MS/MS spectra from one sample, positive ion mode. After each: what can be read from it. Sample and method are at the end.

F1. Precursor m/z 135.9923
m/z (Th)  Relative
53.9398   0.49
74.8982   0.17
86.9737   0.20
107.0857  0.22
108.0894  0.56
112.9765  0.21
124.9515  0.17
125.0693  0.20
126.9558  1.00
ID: Likely inorganic or metal-containing ion. Observed at 8.8 min.

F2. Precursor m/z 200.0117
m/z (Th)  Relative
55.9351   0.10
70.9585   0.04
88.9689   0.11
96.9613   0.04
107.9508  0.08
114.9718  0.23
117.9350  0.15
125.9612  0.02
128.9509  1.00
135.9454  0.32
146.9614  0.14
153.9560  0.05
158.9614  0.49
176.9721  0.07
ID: Likely inorganic or metal-containing ion. Observed at 8.7 min.

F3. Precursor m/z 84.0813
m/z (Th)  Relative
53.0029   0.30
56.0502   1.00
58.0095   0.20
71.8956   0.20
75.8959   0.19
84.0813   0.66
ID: Mass differences fit C2H4 to 56.0502. By mass alone: 56.0502 C3H6N+. No confident formula. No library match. Observed at 8.6 min.

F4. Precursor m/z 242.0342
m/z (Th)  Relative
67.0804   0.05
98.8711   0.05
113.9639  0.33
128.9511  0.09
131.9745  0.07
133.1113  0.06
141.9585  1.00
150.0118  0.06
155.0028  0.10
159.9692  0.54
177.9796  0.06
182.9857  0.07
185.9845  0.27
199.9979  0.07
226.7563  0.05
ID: Likely inorganic or metal-containing ion. Observed at 8.4 min.

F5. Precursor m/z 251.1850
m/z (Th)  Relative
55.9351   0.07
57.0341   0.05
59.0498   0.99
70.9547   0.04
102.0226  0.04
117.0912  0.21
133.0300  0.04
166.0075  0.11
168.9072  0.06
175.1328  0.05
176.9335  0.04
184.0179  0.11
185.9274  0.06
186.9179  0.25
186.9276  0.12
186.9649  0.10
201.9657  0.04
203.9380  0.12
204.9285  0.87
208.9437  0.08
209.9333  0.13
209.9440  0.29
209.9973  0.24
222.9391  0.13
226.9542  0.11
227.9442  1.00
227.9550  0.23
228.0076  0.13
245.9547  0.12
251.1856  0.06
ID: Ion formula probably C12H27O5+. The call may need more than this one scan. Much of the strong signal is not assigned to this ion. Observed at 8.5 min.

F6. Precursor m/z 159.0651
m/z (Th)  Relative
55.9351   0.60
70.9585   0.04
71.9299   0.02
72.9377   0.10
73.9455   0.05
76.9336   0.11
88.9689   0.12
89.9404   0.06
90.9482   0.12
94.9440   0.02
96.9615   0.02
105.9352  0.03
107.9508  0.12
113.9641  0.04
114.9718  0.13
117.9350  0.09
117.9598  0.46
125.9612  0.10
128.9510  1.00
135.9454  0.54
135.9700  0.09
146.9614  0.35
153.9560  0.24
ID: Ion formula probably C7H11O4+. Much of the strong signal is not assigned to this ion. Observed at 8.7 min.

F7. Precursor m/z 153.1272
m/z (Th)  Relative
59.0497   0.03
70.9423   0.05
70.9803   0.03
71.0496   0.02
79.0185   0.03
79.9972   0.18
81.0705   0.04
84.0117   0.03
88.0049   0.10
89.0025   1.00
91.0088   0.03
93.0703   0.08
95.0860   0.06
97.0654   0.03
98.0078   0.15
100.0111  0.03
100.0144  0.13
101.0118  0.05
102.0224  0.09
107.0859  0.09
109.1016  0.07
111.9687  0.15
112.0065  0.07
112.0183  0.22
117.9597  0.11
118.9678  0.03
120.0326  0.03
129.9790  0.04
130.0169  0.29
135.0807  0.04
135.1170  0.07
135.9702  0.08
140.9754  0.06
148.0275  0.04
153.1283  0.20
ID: Ion C10H17O+, likely [M+H]+ of C10H16O; structure open. Much of the strong signal is not assigned to this ion. Observed at 8.9 min.

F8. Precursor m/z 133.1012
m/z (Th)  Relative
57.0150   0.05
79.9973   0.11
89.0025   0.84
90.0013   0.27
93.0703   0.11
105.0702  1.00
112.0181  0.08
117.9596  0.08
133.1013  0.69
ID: The ion is C10H13+. Observed at 8.6 min.

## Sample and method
MS platform: Q Exactive
Run type: blank
Method: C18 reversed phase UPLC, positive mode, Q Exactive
Study: Massive Cotton pos gutcontent faeces
MassIVE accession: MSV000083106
